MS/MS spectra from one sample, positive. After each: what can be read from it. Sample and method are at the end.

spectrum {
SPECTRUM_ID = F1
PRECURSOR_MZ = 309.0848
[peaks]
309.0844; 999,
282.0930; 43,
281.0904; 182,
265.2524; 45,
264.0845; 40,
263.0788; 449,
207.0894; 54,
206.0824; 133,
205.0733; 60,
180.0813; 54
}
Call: [M+H]+ of C17H12N2O4, probably Flazin, O=C(O)c1cc2c([nH]c3ccccc32)c(-c2ccc(CO)o2)n1. (p = 0.78). Eluted at 3.9 min.
Peak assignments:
180.0813 C13H10N+ loss of C4H3NO4
205.0733 C14H9N2+ loss of C3H4O4
207.0894 C14H11N2+ loss of C3H2O4
263.0788 C16H11N2O2+ loss of CH2O2
281.0904 C16H13N2O3+ loss of CO
309.0844 C17H13N2O4+ precursor
Possible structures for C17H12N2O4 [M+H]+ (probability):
Flazin, O=C(O)c1cc2c([nH]c3ccccc32)c(-c2ccc(CO)o2)n1 (0.78)
none of these (0.22)

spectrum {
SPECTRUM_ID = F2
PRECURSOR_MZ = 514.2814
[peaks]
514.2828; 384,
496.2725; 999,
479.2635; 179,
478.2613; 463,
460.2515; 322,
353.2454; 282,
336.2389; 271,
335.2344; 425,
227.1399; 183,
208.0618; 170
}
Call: Likely formula C26H43NO7S ([M+H]+, ion C26H44NO7S+). (p = 0.82). Eluted at 4.1 min.
Peak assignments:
208.0618 C7H14NO4S+
227.1399 C16H19O+
336.2389 C16H34NO6+ loss of C10H10OS
460.2515 C26H38NO4S+ loss of 3 H2O
478.2613 C26H40NO5S+ loss of 2 H2O
496.2725 C26H42NO6S+ loss of H2O
514.2828 C26H44NO7S+ precursor
Possible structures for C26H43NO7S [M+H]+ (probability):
CC(CCC(=O)NCCS(=O)(=O)O)C1CCC2C3C(=O)C(O)C4CC(O)CCC4(C)C3CCC12C (in silico) (0.11)
7-oxo-taurodeoxycholate, CC(CCC(=O)NCCS(=O)(=O)O)C1CCC2C3C(=O)CC4CC(O)CCC4(C)C3CC(O)C12C (0.09)
none of these (0.80)

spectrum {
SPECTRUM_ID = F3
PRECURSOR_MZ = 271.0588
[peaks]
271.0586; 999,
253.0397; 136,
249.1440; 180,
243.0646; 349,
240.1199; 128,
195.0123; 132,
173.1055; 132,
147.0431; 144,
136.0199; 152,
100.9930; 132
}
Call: Ion formula probably C15H11O5+. This scan alone may not settle the call. Some main peaks are unassigned, so the spectrum may be mixed. Eluted at 4.4 min.

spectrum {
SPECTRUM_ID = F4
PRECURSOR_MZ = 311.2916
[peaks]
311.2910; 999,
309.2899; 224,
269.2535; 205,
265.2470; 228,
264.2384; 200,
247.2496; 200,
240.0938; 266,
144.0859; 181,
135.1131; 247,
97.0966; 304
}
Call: Ion formula probably C20H39O2+. This scan alone may not settle the call. Some main peaks are unassigned, so the spectrum may be mixed. Eluted at 4.6 min.

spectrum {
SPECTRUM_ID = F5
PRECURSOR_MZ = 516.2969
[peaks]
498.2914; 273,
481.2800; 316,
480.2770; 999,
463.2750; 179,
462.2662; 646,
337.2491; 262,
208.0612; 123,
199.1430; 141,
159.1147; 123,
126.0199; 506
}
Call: [M+H]+ of C26H45NO7S; best candidate, uncertain: taurohyocholic acid, CC(CCC(=O)NCCS(=O)(=O)O)C1CCC2C3C(O)C(O)C4CC(O)CCC4(C)C3CCC12C. (p = 0.54). Eluted at 3.9 min.
Peak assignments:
126.0199 C2H8NO3S+
159.1147 C12H15+
337.2491 C24H33O+ loss of C2H13NO6S
462.2662 C26H40NO4S+ loss of 3 H2O
480.2770 C26H42NO5S+ loss of 2 H2O
Possible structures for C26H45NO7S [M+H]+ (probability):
taurohyocholic acid, CC(CCC(=O)NCCS(=O)(=O)O)C1CCC2C3C(O)C(O)C4CC(O)CCC4(C)C3CCC12C (0.54)
CC(CCC(=O)NCCS(=O)(=O)O)C1CCC2C3CC(O)C4CC(O)CCC4(C)C3CC(O)C12C (0.07)
CC(CCC(=O)NCCS(=O)(=O)O)C1CCC2C3(O)CCC4CC(O)CCC4(C)C3CC(O)C12C (0.05)
none of these (0.34)

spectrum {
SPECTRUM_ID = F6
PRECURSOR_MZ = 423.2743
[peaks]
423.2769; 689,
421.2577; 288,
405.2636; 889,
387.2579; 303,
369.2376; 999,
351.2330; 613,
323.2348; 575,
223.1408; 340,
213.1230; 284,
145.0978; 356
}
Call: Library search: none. Tentative formulas, best first: C25H35N4O2+ (87% of fragment height). If right, neutral C25H34N4O2, [M+H]+. If C25H35N4O2+: fragment formulas: 405.2636 C25H33N4O+, 323.2348 C23H31O+, 223.1408 C12H19N2O2+, 145.0978 C6H13N2O2+. Precursor loses H2O to 405.2636. Eluted at 4.0 min.

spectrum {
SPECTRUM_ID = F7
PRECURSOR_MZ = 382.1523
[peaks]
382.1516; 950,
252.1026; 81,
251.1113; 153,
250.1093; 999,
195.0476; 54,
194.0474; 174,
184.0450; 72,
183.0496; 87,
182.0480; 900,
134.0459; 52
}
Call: [M+H]+ of C16H23N5O4S, probably CSc1nc(NCC=C(C)C)c2ncn(C3OC(CO)C(O)C3O)c2n1. (p = 0.72). Eluted at 4.6 min.
Peak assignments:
134.0459 C5H4N5+
184.0450 C5H6N5O3+ loss of C11H18OS
252.1026 C13H18NO2S+ loss of C3H6N4O2
382.1516 C16H24N5O4S+ precursor
Possible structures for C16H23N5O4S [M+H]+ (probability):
CSc1nc(NCC=C(C)C)c2ncn(C3OC(CO)C(O)C3O)c2n1 (0.72)
none of these (0.28)

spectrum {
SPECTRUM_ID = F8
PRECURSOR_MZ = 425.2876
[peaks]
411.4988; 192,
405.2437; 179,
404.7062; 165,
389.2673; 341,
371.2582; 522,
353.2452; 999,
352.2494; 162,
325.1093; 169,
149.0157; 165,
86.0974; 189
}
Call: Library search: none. No confident formula. Precursor loses 2 H2O to 389.2673, 3 H2O to 371.2582. By mass alone: 86.0974 C5H12N+. Eluted at 4.9 min.

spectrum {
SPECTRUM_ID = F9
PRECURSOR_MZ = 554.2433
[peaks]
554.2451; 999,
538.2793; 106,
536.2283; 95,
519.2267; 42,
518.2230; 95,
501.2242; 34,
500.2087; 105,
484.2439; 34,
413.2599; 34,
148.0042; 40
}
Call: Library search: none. No confident formula. Precursor loses H2O to 536.2283, 2 H2O to 518.2230, 3 H2O to 500.2087. Eluted at 4.6 min.

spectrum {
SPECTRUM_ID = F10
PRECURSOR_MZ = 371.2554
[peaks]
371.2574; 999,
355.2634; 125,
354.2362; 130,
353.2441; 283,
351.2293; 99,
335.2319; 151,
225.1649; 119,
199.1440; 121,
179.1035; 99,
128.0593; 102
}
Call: Ion formula probably C24H35O3+. Eluted at 4.5 min.

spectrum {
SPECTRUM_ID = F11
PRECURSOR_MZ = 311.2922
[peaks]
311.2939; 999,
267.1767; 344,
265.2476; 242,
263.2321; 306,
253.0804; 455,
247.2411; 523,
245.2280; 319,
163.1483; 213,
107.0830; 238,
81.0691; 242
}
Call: Tentatively the lipid FA 18:1 ethyl ester (C20H38O2, [M+H]+). Eluted at 4.0 min.

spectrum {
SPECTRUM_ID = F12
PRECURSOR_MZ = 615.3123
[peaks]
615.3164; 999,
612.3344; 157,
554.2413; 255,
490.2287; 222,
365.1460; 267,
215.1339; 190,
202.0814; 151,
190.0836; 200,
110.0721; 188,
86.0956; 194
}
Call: [M+Na]+ of C33H44N4O6; best candidate, uncertain: Urobilinogen, CCC1=C(C)C(Cc2[nH]c(Cc3[nH]c(CC4NC(=O)C(C)=C4CC)c(C)c3CCC(=O)O)c(CCC(=O)O)c2C)NC1=O. Class: Tetrapyrroles and derivatives. This scan alone may not settle the call. (p = 0.55). Eluted at 4.1 min.
Peak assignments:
86.0956 C5H12N+
215.1339 C8H20N2NaO3+
554.2413 C32H37NNaO6+ loss of CH7N3
615.3164 C33H44N4NaO6+ precursor
Possible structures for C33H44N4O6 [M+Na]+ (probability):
Urobilinogen, CCC1=C(C)C(Cc2[nH]c(Cc3[nH]c(CC4NC(=O)C(C)=C4CC)c(C)c3CCC(=O)O)c(CCC(=O)O)c2C)NC1=O (0.55)
CCC1=C(C)C(Cc2[nH]c(Cc3[nH]c(CC4NC(=O)C(CC)=C4C)c(C)c3CCC(=O)O)c(CCC(=O)O)c2C)NC1=O (0.04)
none of these (0.41)

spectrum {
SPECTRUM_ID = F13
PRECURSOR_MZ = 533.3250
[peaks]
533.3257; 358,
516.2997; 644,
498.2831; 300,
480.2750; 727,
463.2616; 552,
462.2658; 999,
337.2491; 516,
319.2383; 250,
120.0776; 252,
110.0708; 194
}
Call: [M+NH4]+ of C26H45NO7S; probably Taurocholic acid, CC(CCC(=O)NCCS(=O)(=O)O)C1CCC2C3C(O)CC4CC(O)CCC4(C)C3CC(O)C12C or a near isomer. (p = 0.87). Eluted at 4.6 min.
Peak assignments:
462.2658 C26H40NO4S+ loss of H9NO3
463.2616 C25H39N2O4S+ loss of CH10O3
480.2750 C26H42NO5S+ loss of 2 H2O + NH3
498.2831 C26H44NO6S+ loss of H2O + NH3
516.2997 C26H46NO7S+ loss of NH3
533.3257 C26H49N2O7S+ precursor
Possible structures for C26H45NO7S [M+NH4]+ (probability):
Taurocholic acid, CC(CCC(=O)NCCS(=O)(=O)O)C1CCC2C3C(O)CC4CC(O)CCC4(C)C3CC(O)C12C (0.46)
CC(CCC(=O)NCCS(=O)(=O)O)C1CCC2C3(O)CCC4CC(O)CCC4(C)C3CC(O)C12C (0.05)
CC(CCC(=O)NCCS(=O)(=O)O)C1CCC2C3C(O)CC4CC(O)CCC4(C)C3(O)CCC12C (0.04)
CC(CCC(=O)NCCS(=O)(=O)O)C1CCC2C3CC(O)C4CC(O)CCC4(C)C3CC(O)C12C (0.03)
CC1CC(O)CC2CC(O)C3C(CC(O)C4(C)C(C(C)CCC(=O)NCCS(=O)(=O)O)CCC34)C12 (0.03)
none of these (0.39)

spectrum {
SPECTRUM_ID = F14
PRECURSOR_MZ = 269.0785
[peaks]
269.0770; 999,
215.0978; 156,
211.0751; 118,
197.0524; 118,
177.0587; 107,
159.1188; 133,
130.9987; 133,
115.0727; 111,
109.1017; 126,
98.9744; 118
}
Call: Ion formula probably C16H13O4+. This scan alone may not settle the call. Eluted at 4.9 min.

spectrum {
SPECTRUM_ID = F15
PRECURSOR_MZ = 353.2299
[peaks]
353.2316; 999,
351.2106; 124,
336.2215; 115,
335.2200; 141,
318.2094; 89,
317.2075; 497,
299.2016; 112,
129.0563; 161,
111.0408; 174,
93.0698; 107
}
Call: Ion formula probably C20H33O5+. Eluted at 4.2 min.

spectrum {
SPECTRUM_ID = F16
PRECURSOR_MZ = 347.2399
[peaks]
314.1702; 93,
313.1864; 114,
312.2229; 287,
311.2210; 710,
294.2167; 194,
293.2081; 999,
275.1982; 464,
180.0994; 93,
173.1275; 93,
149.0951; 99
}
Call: Ion formula probably C18H35O6+. (p = 0.62). Eluted at 4.7 min.
Peak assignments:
149.0951 C10H13O+ loss of C8H22O5
275.1982 C18H27O2+ loss of H8O4
293.2081 C18H29O3+ loss of 3 H2O
311.2210 C18H31O4+ loss of 2 H2O
Possible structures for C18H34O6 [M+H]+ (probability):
Phloionic acid, O=C(O)CCCCCCCC(O)C(O)CCCCCCCC(=O)O (0.48)
none of these (0.52)

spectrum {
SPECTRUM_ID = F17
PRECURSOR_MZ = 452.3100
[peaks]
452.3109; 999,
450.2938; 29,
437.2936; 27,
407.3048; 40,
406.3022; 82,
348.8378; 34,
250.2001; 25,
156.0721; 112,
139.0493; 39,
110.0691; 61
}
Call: Ion formula probably C24H42N3O5+. Eluted at 4.3 min.

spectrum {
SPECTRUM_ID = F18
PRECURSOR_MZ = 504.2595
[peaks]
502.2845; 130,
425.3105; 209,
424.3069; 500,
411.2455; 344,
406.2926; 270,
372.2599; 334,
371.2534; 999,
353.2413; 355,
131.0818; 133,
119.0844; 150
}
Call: Ion formula probably C24H42NO8S+. This scan alone may not settle the call. (p = 0.79). Eluted at 4.7 min.
Peak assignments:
119.0844 C9H11+
406.2926 C24H40NO4+ loss of H2O4S
424.3069 C24H42NO5+ loss of SO3

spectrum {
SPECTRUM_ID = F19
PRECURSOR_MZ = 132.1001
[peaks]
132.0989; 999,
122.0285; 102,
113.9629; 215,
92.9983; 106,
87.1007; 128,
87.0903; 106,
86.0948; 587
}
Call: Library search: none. No confident formula. Precursor loses CH2O2 to 86.0948. By mass alone: 87.0903 C4H11N2+, 86.0948 C5H12N+. Eluted at 4.4 min.

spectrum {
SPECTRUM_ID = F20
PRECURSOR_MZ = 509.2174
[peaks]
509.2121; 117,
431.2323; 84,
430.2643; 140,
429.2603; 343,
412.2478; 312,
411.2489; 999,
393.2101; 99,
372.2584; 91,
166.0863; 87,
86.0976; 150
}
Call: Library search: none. No confident formula. Precursor loses SO3 to 429.2603. By mass alone: 86.0976 C5H12N+. Eluted at 4.7 min.

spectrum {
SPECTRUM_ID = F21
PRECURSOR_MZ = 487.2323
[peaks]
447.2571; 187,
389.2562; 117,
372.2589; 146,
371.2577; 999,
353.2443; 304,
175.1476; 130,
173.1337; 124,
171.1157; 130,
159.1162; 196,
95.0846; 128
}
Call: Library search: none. No confident formula. Precursor loses H3PO4 to 389.2562. Eluted at 4.7 min.

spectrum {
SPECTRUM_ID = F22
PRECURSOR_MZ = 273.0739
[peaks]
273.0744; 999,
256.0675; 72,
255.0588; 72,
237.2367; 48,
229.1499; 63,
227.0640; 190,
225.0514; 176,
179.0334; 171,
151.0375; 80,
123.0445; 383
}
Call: Likely formula C15H12O5 ([M+H]+, ion C15H13O5+). (p = 0.73). Eluted at 4.2 min.
Peak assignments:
123.0445 C7H7O2+ loss of C8H6O3
151.0375 C8H7O3+ loss of C7H6O2
179.0334 C9H7O4+ loss of C6H6O
225.0514 C14H9O3+ loss of CH4O2
273.0744 C15H13O5+ precursor

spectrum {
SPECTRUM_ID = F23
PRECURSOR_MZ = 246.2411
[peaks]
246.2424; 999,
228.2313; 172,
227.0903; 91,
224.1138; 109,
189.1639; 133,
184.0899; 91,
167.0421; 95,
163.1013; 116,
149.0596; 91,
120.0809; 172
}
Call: Ion formula probably C14H32NO2+. This scan alone may not settle the call. Eluted at 4.6 min.

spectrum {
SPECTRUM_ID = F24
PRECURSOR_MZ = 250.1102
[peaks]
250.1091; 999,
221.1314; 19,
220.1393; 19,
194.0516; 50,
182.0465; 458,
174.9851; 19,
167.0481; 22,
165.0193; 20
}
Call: [M+H]+ of C11H15N5S; best candidate, uncertain: N-(3-methylbut-2-enyl)-2-methylsulfanyl-7H-purin-6-amine, CSc1nc(NCC=C(C)C)c2[nH]cnc2n1. This scan alone may not settle the call. (p = 0.54). Eluted at 4.5 min.
Peak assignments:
182.0465 C6H8N5S+ loss of C5H8
250.1091 C11H16N5S+ precursor
Possible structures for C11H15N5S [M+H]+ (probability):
N-(3-methylbut-2-enyl)-2-methylsulfanyl-7H-purin-6-amine, CSc1nc(NCC=C(C)C)c2[nH]cnc2n1 (0.54)
none of these (0.46)

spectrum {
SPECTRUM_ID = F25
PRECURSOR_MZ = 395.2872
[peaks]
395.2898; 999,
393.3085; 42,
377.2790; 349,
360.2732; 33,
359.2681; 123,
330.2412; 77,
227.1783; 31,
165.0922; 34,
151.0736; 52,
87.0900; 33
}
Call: Likely formula C22H38N2O4 ([M+H]+, ion C22H39N2O4+). This scan alone may not settle the call. (p = 0.74). Eluted at 5.0 min.
Peak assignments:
87.0900 C4H11N2+
151.0736 C9H11O2+
330.2412 C21H32NO2+ loss of CH7NO2
359.2681 C22H35N2O2+ loss of 2 H2O
377.2790 C22H37N2O3+ loss of H2O
395.2898 C22H39N2O4+ precursor

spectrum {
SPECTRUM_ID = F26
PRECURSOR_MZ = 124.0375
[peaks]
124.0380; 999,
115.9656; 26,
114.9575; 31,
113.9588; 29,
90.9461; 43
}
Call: The ion is C6H6NO2+. This scan alone may not settle the call. Eluted at 4.4 min.

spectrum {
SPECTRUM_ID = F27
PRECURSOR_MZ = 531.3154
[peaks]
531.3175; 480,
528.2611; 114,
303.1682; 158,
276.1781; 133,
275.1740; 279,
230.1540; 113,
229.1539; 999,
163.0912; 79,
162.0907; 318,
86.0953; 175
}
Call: Ion formula probably C28H43N4O6+. This scan alone may not settle the call. (p = 0.81). Eluted at 3.8 min.
Peak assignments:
86.0953 C5H12N+
162.0907 C10H12NO+
229.1539 C11H21N2O3+
230.1540 C15H20NO+
303.1682 C17H23N2O3+
531.3175 C28H43N4O6+ precursor

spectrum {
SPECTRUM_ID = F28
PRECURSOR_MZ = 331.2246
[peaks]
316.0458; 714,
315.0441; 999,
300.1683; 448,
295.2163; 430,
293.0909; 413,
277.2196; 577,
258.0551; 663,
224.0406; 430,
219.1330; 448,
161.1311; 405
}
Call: The ion is C21H31O3+. This scan alone may not settle the call. Eluted at 4.5 min.

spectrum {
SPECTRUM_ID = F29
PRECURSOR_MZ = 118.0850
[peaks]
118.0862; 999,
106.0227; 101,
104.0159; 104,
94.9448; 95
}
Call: Ion formula probably C5H12NO2+. Eluted at 3.9 min.

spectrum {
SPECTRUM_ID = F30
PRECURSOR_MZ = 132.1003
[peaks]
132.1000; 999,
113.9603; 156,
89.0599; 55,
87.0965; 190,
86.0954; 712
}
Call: Tentatively Leucine, CC(C)CC(N)C(=O)O or a related isomer (C6H13NO2, [M+H]+). (p = 0.61). Eluted at 3.9 min.
Peak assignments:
86.0954 C5H12N+ loss of CH2O2
89.0599 C4H9O2+ loss of C2H5N
132.1000 C6H14NO2+ precursor
Possible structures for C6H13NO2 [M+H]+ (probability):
Leucine, CC(C)CC(N)C(=O)O (0.61)
Isoleucine, CCC(C)C(N)C(=O)O (0.07)
none of these (0.32)

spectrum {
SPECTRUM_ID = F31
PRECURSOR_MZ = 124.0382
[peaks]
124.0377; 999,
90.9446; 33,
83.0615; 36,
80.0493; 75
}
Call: [M+H]+ of C6H5NO2, probably nicotinic acid, O=C(O)c1cccnc1. This scan alone may not settle the call. (p = 0.74). Eluted at 3.8 min.
Peak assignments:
80.0493 C5H6N+ loss of CO2
124.0377 C6H6NO2+ precursor
Possible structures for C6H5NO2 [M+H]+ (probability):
nicotinic acid, O=C(O)c1cccnc1 (0.74)
Isonicotinic acid, O=C(O)c1ccncc1 (0.07)
none of these (0.19)

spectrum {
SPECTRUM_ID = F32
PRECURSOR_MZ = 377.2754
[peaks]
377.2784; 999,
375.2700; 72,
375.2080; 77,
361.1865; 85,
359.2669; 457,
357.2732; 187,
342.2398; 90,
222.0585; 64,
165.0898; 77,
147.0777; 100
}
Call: Ion formula probably C22H37N2O3+. This scan alone may not settle the call. (p = 0.81). Eluted at 4.7 min.
Peak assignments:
147.0777 C10H11O+
165.0898 C10H13O2+
342.2398 C22H32NO2+ loss of H2O + NH3
359.2669 C22H35N2O2+ loss of H2O
377.2784 C22H37N2O3+ precursor

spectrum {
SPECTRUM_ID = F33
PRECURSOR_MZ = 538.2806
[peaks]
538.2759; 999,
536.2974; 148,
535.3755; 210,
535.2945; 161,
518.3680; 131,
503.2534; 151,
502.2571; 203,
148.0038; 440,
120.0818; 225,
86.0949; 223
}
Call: Likely formula C26H45NO7S ([M+Na]+, ion C26H45NNaO7S+). Class: Steroids and steroid derivatives. This scan alone may not settle the call. (p = 0.89). Eluted at 4.1 min.
Peak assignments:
86.0949 C5H12N+
120.0818 C5H14NS+
538.2759 C26H45NNaO7S+ precursor
Possible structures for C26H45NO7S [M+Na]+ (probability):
taurohyocholic acid, CC(CCC(=O)NCCS(=O)(=O)O)C1CCC2C3C(O)C(O)C4CC(O)CCC4(C)C3CCC12C (0.28)
CC(CCC(=O)NCCS(=O)(=O)O)C1CCC2C3C(O)CC4CC(O)CCC4(C)C3C(O)CC12C (0.03)
CC(CCC(=O)NCCS(=O)(=O)O)C1CCC2C3CC(O)C4CC(O)CCC4(C)C3CC(O)C12C (0.03)
none of these (0.66)

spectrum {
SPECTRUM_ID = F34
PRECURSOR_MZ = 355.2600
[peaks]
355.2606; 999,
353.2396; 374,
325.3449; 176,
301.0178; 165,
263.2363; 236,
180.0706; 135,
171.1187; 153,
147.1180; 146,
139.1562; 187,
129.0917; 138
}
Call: The ion is C24H35O2+. This scan alone may not settle the call. Some main peaks are unassigned, so the spectrum may be mixed. Eluted at 4.8 min.

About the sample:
Species: Mus musculus
Acquired on: maXis
Antibiotics: none
Time: 6 months
Genotype: wild type
Strain: C57Bl/6
Material: feces
Extract: ethanol-water (9:1)
Treatment: normal chow diet
Method: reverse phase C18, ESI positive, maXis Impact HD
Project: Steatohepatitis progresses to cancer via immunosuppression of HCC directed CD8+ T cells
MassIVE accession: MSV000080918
